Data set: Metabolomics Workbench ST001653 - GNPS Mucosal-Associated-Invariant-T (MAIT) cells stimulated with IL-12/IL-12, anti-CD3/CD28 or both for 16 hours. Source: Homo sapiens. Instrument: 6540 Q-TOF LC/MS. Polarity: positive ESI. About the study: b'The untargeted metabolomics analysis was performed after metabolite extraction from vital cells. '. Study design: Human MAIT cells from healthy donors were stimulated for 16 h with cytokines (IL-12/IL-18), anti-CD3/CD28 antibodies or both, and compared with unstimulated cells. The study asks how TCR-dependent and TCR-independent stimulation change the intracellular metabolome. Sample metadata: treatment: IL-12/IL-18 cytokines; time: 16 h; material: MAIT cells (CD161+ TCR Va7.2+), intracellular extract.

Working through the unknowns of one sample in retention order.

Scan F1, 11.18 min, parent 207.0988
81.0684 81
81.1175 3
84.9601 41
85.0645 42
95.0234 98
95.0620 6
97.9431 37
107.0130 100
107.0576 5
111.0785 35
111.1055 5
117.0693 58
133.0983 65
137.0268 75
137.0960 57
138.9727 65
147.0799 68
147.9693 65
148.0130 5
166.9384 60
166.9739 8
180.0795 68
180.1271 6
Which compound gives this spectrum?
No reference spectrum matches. Formula: undetermined. Losses from the precursor: C2H2O3 to 133.0983.

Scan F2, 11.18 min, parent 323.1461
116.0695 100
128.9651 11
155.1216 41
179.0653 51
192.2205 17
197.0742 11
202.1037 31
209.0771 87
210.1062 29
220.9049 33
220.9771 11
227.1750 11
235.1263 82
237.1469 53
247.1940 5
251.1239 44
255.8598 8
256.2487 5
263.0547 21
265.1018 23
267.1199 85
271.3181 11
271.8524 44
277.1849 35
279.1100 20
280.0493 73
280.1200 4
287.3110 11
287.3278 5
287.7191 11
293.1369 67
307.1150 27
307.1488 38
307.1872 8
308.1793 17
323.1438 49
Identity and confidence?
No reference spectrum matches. Formula: undetermined. Losses from the precursor: C3H2O3 to 237.1469.

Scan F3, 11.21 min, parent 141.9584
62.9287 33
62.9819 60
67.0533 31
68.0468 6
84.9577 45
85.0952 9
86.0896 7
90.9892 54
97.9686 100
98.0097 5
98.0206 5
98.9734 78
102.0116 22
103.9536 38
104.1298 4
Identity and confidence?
Reads as inorganic or metal-containing ion. This scan alone may not settle the call. (p = 0.78)

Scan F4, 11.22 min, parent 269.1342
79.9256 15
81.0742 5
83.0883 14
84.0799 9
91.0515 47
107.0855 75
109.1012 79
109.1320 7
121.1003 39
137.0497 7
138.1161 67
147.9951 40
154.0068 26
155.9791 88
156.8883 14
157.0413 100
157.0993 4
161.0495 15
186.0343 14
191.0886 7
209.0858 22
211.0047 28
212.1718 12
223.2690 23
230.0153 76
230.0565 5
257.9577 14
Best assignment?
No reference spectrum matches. Formula: undetermined.

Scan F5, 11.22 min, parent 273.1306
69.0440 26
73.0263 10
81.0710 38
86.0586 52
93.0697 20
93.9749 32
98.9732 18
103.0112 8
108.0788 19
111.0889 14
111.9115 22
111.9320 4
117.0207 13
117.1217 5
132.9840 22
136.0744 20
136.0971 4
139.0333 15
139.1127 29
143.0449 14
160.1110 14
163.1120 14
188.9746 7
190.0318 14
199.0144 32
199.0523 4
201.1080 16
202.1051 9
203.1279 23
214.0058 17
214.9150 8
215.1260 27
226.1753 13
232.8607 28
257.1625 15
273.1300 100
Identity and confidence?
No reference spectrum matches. Formula: undetermined.

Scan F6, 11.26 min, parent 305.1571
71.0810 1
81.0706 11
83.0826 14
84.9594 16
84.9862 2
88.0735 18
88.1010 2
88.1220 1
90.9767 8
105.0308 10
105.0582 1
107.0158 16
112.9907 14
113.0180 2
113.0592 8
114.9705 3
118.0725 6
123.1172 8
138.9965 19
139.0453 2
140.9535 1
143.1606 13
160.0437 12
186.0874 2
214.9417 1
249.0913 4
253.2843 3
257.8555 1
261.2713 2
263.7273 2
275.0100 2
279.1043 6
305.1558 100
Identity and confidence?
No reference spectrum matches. Formula: undetermined.

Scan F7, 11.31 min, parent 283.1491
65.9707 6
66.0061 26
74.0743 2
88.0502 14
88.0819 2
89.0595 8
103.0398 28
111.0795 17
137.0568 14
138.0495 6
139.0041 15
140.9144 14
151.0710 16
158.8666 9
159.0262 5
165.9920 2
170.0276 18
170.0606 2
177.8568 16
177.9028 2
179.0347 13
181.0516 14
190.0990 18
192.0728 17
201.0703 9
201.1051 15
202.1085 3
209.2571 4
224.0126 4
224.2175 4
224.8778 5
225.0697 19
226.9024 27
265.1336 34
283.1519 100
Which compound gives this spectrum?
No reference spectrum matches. Formula: undetermined.

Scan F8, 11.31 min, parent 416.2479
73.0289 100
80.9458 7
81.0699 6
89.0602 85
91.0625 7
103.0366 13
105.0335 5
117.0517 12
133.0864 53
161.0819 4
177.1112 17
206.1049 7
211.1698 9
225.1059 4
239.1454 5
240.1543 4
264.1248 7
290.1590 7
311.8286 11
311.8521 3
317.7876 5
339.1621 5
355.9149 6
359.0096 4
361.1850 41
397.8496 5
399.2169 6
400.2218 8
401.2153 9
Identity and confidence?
Tentatively O=C(O)CCOCCOCCOCCOCCOCCOCCOCCO (C17H34O10, [M+NH4]+). (p = 0.68).
Structure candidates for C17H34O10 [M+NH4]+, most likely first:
- O=C(O)CCOCCOCCOCCOCCOCCOCCOCCO (68%)
- something else (32%)
Peak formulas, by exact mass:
- 211.1698: C13H23O2+
- 177.1112: C8H17O4+
- 133.0864: C6H13O3+
- 105.0335: C7H5O+
- 89.0602: C4H9O2+
- 81.0699: C6H9+
- 73.0289: C3H5O2+

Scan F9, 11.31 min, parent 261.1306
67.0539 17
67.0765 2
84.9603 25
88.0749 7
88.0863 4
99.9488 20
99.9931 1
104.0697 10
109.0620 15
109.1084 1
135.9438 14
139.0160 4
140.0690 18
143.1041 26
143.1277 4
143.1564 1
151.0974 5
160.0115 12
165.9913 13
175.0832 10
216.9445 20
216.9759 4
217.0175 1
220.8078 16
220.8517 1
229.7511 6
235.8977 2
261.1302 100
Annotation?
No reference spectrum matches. Formula: undetermined.

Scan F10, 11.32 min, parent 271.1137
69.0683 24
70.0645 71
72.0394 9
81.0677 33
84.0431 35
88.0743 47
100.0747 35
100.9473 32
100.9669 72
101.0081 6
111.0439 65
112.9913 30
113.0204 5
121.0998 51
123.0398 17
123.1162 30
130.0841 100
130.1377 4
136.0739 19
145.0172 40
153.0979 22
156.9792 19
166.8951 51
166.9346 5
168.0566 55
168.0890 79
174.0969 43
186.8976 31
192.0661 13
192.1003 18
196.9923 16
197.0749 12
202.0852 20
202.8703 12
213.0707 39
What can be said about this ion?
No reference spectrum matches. Formula: undetermined.

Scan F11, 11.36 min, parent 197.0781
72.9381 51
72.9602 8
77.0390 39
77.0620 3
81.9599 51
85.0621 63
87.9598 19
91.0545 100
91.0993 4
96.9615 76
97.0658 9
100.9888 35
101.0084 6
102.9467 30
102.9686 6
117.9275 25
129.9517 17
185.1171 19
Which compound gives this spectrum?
Ion formula probably C8H14NaO4+. This scan alone may not settle the call. Much of the strong signal is not assigned to this ion.

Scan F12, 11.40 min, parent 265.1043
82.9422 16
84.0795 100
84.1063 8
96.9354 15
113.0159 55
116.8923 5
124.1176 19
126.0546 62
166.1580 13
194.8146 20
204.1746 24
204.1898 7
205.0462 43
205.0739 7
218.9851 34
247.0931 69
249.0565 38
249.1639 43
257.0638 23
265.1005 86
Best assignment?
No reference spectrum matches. Formula: undetermined. Losses from the precursor: H2O to 247.0931.

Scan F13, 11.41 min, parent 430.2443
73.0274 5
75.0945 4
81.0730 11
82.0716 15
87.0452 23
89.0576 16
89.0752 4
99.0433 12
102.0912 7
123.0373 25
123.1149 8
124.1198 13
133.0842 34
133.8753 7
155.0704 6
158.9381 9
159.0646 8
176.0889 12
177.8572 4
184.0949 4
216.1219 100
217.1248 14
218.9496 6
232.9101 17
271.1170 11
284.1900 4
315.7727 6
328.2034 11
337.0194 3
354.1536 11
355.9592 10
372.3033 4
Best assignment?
Ion formula probably C21H36NO8+. This scan alone may not settle the call. Much of the strong signal is not assigned to this ion.

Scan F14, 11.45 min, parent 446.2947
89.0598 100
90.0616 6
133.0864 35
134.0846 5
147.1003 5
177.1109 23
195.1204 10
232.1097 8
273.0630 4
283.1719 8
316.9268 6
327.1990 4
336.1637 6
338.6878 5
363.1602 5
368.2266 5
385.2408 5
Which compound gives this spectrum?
Ion formula probably C19H44NO10+. (p = 0.81).
Structure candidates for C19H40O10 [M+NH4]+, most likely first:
- nonaethylene glycol monomethyl ether, COCCOCCOCCOCCOCCOCCOCCOCCOCCO (8%)
- COCC(COCC(COCC(COCCOCCOCCO)OC)OC)OC (5%)
- CC(COCCOCCOCCOCCO)OCCOCCOCCOCCO (3%)
- something else (84%)
Peak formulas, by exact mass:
- 385.2408: C17H37O9+ (loss of C2H7NO)
- 368.2266: C16H34NO8+ (loss of C3H10O2)
- 177.1109: C8H17O4+
- 133.0864: C6H13O3+
- 89.0598: C4H9O2+

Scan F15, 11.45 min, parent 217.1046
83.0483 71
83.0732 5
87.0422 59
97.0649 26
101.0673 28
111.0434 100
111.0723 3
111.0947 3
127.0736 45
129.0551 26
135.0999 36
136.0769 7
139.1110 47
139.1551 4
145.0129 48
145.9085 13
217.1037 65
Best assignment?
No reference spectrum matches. Formula: undetermined.

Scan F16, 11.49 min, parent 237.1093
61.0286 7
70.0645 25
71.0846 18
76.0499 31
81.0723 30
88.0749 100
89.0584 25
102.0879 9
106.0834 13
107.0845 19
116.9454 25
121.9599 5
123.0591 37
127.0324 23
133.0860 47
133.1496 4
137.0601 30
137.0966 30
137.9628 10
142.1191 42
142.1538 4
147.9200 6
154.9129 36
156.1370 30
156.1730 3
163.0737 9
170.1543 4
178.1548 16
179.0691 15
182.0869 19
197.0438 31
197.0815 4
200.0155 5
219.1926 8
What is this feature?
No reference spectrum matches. Formula: undetermined.
